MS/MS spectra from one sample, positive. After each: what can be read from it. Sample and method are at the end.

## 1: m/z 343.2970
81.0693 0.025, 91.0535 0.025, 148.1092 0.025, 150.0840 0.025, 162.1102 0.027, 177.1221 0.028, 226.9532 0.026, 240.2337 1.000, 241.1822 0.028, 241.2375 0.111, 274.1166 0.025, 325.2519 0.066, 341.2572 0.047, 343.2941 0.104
Tentative composition C19H39N2O3+. Observed at 4.7 min.

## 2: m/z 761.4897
89.0592 0.069 <C4H9O2+>, 133.0859 0.114 <C6H13O3+>, 171.1388 1.000 <C10H19O2+>, 172.1425 0.104, 177.1125 0.046 <C8H17O4+>, 221.1418 0.021, 303.2198 0.036, 761.4894 0.214 <C36H73O16+ (precursor)>
[M+H]+ of C36H72O16; best candidate, uncertain: CCCCCCCC(=O)OCCOCCOCCOCCOCCOCCOCCOCCOCCOCCOCCOCCOCCOCCO. Observed at 5.0 min.
Ranked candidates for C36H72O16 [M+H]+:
  0.70 CCCCCCCC(=O)OCCOCCOCCOCCOCCOCCOCCOCCOCCOCCOCCOCCOCCOCCO
  0.06 CCCCC(CC)C(=O)OCCOCCOCCOCCOCCOCCOCCOCCOCCOCCOCCOCCOCCOCCO
  0.24 other

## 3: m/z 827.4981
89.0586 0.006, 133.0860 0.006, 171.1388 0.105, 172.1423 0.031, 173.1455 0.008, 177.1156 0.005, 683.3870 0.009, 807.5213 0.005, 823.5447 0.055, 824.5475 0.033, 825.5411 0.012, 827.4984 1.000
Tentative composition C38H76NaO17+. This ion alone may not settle the call. Observed at 5.1 min.

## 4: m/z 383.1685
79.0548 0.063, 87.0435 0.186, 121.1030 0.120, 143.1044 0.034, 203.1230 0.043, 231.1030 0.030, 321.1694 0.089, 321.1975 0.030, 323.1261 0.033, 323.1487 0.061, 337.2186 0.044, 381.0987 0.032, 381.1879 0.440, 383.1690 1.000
Tentative composition C17H28NaO8+. A better scan would help confirm this. Observed at 4.6 min.

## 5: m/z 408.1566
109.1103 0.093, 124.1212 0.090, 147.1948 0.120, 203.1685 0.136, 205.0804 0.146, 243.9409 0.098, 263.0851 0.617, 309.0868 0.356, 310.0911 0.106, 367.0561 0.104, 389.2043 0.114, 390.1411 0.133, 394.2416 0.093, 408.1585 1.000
Not annotated. Observed at 4.6 min.

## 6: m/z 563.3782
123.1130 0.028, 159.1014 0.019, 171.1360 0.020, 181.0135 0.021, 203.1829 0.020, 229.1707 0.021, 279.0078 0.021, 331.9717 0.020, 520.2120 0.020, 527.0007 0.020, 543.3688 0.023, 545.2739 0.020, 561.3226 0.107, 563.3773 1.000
The ion is C27H56NaO10+. This ion alone may not settle the call. Observed at 4.7 min.

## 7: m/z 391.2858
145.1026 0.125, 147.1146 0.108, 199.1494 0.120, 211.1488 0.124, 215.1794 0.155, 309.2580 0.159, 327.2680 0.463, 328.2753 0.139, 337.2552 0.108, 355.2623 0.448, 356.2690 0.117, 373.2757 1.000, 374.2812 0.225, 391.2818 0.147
[M+H]+ of C24H38O4; best candidate, uncertain: 12-Ketolithocholic acid, CC(CCC(=O)O)C1CCC2C3CCC4CC(O)CCC4(C)C3CC(=O)C12C. Observed at 4.8 min.

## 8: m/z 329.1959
79.0542 0.046 <C6H7+>, 91.0538 0.043 <C7H7+>, 93.0704 0.209 <C7H9+>, 98.9831 0.049, 101.0445 0.035, 107.0865 0.237 <C8H11+>, 120.0544 0.039, 121.0995 0.066, 148.0624 0.035, 149.0953 0.037, 149.1327 1.000 <C11H17+ (loss of C6H12O6)>, 205.0662 0.037, 245.1035 0.042, 266.9966 0.037
Likely formula C17H28O6 ([M+H]+, ion C17H29O6+). A better scan would help confirm this. Observed at 5.2 min.

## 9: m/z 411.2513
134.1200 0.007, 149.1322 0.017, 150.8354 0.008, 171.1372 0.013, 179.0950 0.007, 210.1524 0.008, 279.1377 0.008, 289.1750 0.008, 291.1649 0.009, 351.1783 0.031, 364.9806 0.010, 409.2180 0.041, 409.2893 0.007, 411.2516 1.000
Tentative composition C24H36NaO4+. A better scan would help confirm this. Observed at 5.1 min.

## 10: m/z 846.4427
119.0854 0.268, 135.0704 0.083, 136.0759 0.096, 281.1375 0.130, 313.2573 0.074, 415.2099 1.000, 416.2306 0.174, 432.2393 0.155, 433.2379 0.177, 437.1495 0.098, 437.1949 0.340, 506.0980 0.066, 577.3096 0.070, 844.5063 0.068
Tentative composition C48H64NO12+. This ion alone may not settle the call. Observed at 5.2 min.

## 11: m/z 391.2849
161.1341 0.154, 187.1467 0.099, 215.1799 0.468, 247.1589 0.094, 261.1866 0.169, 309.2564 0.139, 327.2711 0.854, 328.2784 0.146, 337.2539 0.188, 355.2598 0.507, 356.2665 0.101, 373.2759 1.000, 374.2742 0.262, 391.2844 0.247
The ion is C24H39O4+. A better scan would help confirm this. Observed at 4.8 min.

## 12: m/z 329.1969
85.0627 0.078, 95.0851 0.102 <C7H11+>, 96.8543 0.096, 107.0843 0.146, 121.1033 0.141, 148.0681 0.174, 149.1325 1.000 <C11H17+ (loss of C6H12O6)>, 150.1404 0.268, 169.1099 0.081, 202.0941 0.083, 259.2234 0.083, 289.1562 0.242, 313.0404 0.094, 327.2098 0.122
Likely formula C17H28O6 ([M+H]+, ion C17H29O6+). A better scan would help confirm this. Observed at 5.2 min.

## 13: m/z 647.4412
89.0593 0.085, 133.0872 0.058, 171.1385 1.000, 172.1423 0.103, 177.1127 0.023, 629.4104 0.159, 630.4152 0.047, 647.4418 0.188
Tentative formulas, best first: C40H59N2O5+ (66% of fragment height). Low-mass fragments fit 171.1385 C10H19O2+, 89.0593 C4H9O2+. Observed at 5.0 min.

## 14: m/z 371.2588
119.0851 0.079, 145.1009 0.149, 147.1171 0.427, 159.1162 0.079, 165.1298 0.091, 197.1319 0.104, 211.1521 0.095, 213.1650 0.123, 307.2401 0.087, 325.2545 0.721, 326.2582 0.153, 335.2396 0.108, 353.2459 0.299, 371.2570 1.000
The ion is C24H35O3+. Observed at 5.1 min.

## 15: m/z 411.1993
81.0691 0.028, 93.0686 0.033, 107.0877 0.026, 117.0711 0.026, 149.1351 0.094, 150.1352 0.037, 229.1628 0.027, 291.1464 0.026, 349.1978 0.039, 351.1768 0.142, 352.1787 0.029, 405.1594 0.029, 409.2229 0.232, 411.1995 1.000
The ion is C19H32NaO8+. A better scan would help confirm this. Observed at 5.2 min.

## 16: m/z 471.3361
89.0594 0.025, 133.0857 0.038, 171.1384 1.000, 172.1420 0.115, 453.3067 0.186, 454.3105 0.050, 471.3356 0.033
Tentative formulas, best first: C24H47N4O3S+ (66% of fragment height). Low-mass fragments fit 171.1384 C10H19O2+. Observed at 4.9 min.

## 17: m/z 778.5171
89.0599 0.074 <C4H9O2+ from *CCOCCO>, 133.0864 0.077 <C6H13O3+ from *CCOCCOCCO>, 171.1384 1.000 <C10H19O2+ from *CCOC(=O)CCCCCCC>, 172.1428 0.121, 177.1120 0.033, 761.4927 0.054 <C36H73O16+ (loss of NH3)>, 762.4937 0.035, 778.5161 0.635 <C36H76NO16+ (precursor)>
[M+NH4]+ of C36H72O16, probably CCCCCCCC(=O)OCCOCCOCCOCCOCCOCCOCCOCCOCCOCCOCCOCCOCCOCCO. Observed at 5.0 min.
Ranked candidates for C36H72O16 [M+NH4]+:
  0.72 CCCCCCCC(=O)OCCOCCOCCOCCOCCOCCOCCOCCOCCOCCOCCOCCOCCOCCO
  0.04 CCCCC(CC)C(=O)OCCOCCOCCOCCOCCOCCOCCOCCOCCOCCOCCOCCOCCOCCO
  0.24 other

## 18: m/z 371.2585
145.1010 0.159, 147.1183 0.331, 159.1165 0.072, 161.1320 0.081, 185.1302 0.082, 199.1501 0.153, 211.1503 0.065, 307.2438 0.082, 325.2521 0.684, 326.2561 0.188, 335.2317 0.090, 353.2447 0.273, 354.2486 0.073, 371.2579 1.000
The ion is C24H35O3+. A better scan would help confirm this. Observed at 5.1 min.

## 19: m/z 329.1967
79.0555 0.058, 83.0874 0.055, 91.0557 0.048, 93.0704 0.146 <C7H9+>, 97.0958 0.050, 107.0825 0.106, 108.0862 0.067, 109.0661 0.050, 122.1056 0.068, 148.0609 0.056, 149.1322 1.000 <C11H17+ (loss of C6H12O6)>, 150.1357 0.073, 268.2153 0.052, 311.2349 0.047
Likely formula C17H28O6 ([M+H]+, ion C17H29O6+). A better scan would help confirm this. Observed at 5.2 min.

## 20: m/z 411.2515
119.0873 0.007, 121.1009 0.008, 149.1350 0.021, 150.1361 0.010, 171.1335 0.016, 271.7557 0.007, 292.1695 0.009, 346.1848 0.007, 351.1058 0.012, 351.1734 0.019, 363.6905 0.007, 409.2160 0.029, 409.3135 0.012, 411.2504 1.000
Tentative composition C24H36NaO4+. A better scan would help confirm this. Observed at 5.1 min.

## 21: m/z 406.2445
91.0529 0.036, 93.0708 0.143 <C7H9+>, 94.0764 0.035, 107.0829 0.085, 116.9656 0.053, 148.0665 0.044, 149.1077 0.036, 149.1333 1.000 <C11H17+>, 165.1656 0.055, 269.1805 0.078, 329.1556 0.053, 329.1976 0.457, 330.1930 0.045, 330.2278 0.041 <C17H32NO5+ (loss of C2H4O3)>
Tentative composition C19H36NO8+. A better scan would help confirm this. Observed at 5.3 min.

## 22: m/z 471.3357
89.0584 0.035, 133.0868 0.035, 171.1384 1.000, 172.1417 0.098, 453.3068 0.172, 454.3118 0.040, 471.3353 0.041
Tentative formulas, best first: C24H47N4O3S+ (59% of fragment height). Low-mass fragments fit 171.1384 C10H19O2+. Observed at 5.0 min.

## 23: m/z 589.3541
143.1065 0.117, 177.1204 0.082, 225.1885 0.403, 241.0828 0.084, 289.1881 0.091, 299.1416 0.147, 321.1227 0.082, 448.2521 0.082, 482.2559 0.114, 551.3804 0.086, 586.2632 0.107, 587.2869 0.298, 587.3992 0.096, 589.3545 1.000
Low-mass fragments fit 143.1065 C8H15O2+. Observed at 4.7 min.

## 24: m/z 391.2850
147.1166 0.082 <C11H15+>, 161.1324 0.062 <C12H17+>, 201.1648 0.083 <C15H21+ (loss of C9H18O4)>, 215.1798 0.114 <C16H23+ (loss of C8H16O4)>, 309.2572 0.160 <C23H33+ (loss of CH6O4)>, 327.2686 0.366 <C23H35O+ (loss of CH2O2 + H2O)>, 328.2734 0.062, 337.2531 0.190 <C24H33O+ (loss of 3 H2O)>, 355.2629 0.799 <C24H35O2+ (loss of 2 H2O)>, 356.2671 0.177, 373.2739 1.000 <C24H37O3+ (loss of H2O)>, 374.2776 0.234, 389.2421 0.111, 391.2849 0.333 <C24H39O4+ (precursor)>
[M+H]+ of C24H38O4; best candidate, uncertain: 12-Ketolithocholic acid, CC(CCC(=O)O)C1CCC2C3CCC4CC(O)CCC4(C)C3CC(=O)C12C. Class: Steroids and steroid derivatives. Observed at 4.9 min.
Ranked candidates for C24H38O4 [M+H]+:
  0.59 12-Ketolithocholic acid, CC(CCC(=O)O)C1CCC2C3CCC4CC(O)CCC4(C)C3CC(=O)C12C
  0.07 CC(CCC(=O)O)C1CCC2C3CCC4CCCCC4(C)C3C(=O)C(O)C12C
  0.04 3beta-Hydroxy-11-oxo-5beta-cholan-24-oic Acid, CC(CCC(=O)O)C1CCC2C3CCC4CC(O)CCC4(C)C3C(=O)CC12C
  0.04 3a,7k-chenodeoxy-cholic-acid, CC(CCC(=O)O)C1CCC2C3C(=O)CC4CC(O)CCC4(C)C3CCC12C
  0.04 7beta-Hydroxy-12-oxo-5beta-cholan-24-oic Acid, CC(CCC(=O)O)C1CCC2C3C(O)CC4CCCCC4(C)C3CC(=O)C12C
  0.22 other

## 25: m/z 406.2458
86.0923 0.084, 90.0617 0.078, 107.0870 0.318, 149.1329 1.000 <C11H17+>, 150.1464 0.080, 189.1673 0.158, 207.1747 0.084 <C14H23O+ (loss of C5H13NO7)>, 269.1785 0.162 <C18H23NO+•>, 289.1741 0.090, 327.2170 0.084 <C18H31O5+ (loss of CH5NO3)>, 329.1993 0.232, 330.2049 0.148, 347.1887 0.068, 374.4436 0.115
Tentative composition C19H36NO8+. A better scan would help confirm this. Observed at 5.2 min.

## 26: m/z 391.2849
147.1168 0.086 <C11H15+>, 161.1319 0.070 <C12H17+>, 199.1479 0.079 <C15H19+ (loss of C9H20O4)>, 215.1800 0.127 <C16H23+ (loss of C8H16O4)>, 309.2585 0.224 <C23H33+ (loss of CH6O4)>, 327.2704 0.413, 328.2736 0.125, 337.2542 0.163 <C24H33O+ (loss of 3 H2O)>, 355.2631 0.723 <C24H35O2+ (loss of 2 H2O)>, 356.2672 0.205, 373.2735 1.000 <C24H37O3+ (loss of H2O)>, 374.2772 0.230, 389.2416 0.261, 391.2849 0.321 <C24H39O4+ (precursor)>
[M+H]+ of C24H38O4; best candidate, uncertain: 12-Ketolithocholic acid, CC(CCC(=O)O)C1CCC2C3CCC4CC(O)CCC4(C)C3CC(=O)C12C. Observed at 4.9 min.
Ranked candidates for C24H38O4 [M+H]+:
  0.58 12-Ketolithocholic acid, CC(CCC(=O)O)C1CCC2C3CCC4CC(O)CCC4(C)C3CC(=O)C12C
  0.07 CC(CCC(=O)O)C1CCC2C3CCC4CCCCC4(C)C3C(=O)C(O)C12C
  0.04 3beta-Hydroxy-11-oxo-5beta-cholan-24-oic Acid, CC(CCC(=O)O)C1CCC2C3CCC4CC(O)CCC4(C)C3C(=O)CC12C
  0.04 3a,7k-chenodeoxy-cholic-acid, CC(CCC(=O)O)C1CCC2C3C(=O)CC4CC(O)CCC4(C)C3CCC12C
  0.04 7beta-Hydroxy-12-oxo-5beta-cholan-24-oic Acid, CC(CCC(=O)O)C1CCC2C3C(O)CC4CCCCC4(C)C3CC(=O)C12C
  0.23 other

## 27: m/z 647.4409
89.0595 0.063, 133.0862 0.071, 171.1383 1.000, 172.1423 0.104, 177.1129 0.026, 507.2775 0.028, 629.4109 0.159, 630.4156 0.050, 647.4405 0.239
Tentative formulas, best first: C38H60N2NaO5+ (68% of fragment height); C40H59N2O5+ (64% of fragment height). Low-mass fragments fit 171.1383 C10H19O2+, 133.0862 C6H13O3+, 89.0595 C4H9O2+. Observed at 5.0 min.

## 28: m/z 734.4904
89.0593 0.084 <C4H9O2+ from *CCOCCO>, 133.0860 0.092 <C6H13O3+ from *CCOCCOCCO>, 171.1386 1.000 <C10H19O2+ from *CCOC(=O)CCCCCCC>, 172.1417 0.103, 177.1138 0.024, 215.1666 0.031, 717.4628 0.084 <C34H69O15+ (loss of NH3)>, 718.4616 0.024, 734.4894 0.754 <C34H72NO15+ (precursor)>
[M+NH4]+ of C34H68O15, probably CCCCCCCC(=O)OCCOCCOCCOCCOCCOCCOCCOCCOCCOCCOCCOCCOCCO. Observed at 5.0 min.
Ranked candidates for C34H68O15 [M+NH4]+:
  0.74 CCCCCCCC(=O)OCCOCCOCCOCCOCCOCCOCCOCCOCCOCCOCCOCCOCCO
  0.04 CCCCC(CC)C(=O)OCCOCCOCCOCCOCCOCCOCCOCCOCCOCCOCCOCCOCCO
  0.22 other

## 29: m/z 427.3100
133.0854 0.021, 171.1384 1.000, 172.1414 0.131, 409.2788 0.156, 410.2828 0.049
Tentative formulas, best first: C22H43N4O2S+ (56% of fragment height). Low-mass fragments fit 171.1384 C10H19O2+. Observed at 4.9 min.

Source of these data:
Source: Homo sapiens
Instrument: maXis
Study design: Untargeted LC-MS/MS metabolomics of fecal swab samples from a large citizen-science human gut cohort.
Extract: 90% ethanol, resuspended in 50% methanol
Material: feces
Clinical group: healthy
Title: AmericanGut3K dataset
Tags: Fecal
